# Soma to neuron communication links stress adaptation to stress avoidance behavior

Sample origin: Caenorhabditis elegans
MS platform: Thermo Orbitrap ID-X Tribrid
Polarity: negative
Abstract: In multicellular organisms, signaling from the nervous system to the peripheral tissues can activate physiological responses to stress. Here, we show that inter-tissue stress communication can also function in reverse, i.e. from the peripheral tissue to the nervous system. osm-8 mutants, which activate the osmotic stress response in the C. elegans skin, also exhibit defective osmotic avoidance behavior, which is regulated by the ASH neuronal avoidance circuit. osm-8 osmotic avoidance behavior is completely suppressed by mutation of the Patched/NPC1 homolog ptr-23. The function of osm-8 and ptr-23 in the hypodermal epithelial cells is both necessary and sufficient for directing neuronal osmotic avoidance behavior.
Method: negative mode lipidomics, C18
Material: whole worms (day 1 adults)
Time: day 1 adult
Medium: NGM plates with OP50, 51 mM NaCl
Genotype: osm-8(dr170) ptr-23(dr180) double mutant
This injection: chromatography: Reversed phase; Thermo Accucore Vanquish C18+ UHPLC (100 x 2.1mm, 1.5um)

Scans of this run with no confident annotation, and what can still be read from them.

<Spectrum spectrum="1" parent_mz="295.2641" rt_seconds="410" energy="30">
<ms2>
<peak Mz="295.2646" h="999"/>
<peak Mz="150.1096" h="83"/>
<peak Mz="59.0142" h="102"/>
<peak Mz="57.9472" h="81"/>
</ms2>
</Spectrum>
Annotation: Best ion formula, uncertain: C19H35O2-. This ion alone may not settle the call.

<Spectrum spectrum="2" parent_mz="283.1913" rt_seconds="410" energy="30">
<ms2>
<peak Mz="83.0505" h="999" annotation="C5H7O-"/>
<peak Mz="57.0344" h="713" annotation="C3H5O-"/>
</ms2>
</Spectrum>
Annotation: Best ion formula, uncertain: C16H27O4-. The spectrum may be mixed.

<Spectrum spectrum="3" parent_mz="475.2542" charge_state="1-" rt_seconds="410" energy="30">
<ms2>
<peak Mz="440.9977" h="328"/>
<peak Mz="319.8279" h="308"/>
<peak Mz="113.0607" h="336" annotation="C6H9O2-"/>
<peak Mz="99.0453" h="361" annotation="C5H7O2-"/>
<peak Mz="59.0140" h="999" annotation="C2H3O2-"/>
</ms2>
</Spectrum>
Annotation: Best ion formula, uncertain: C23H39O10-. The spectrum may be mixed.
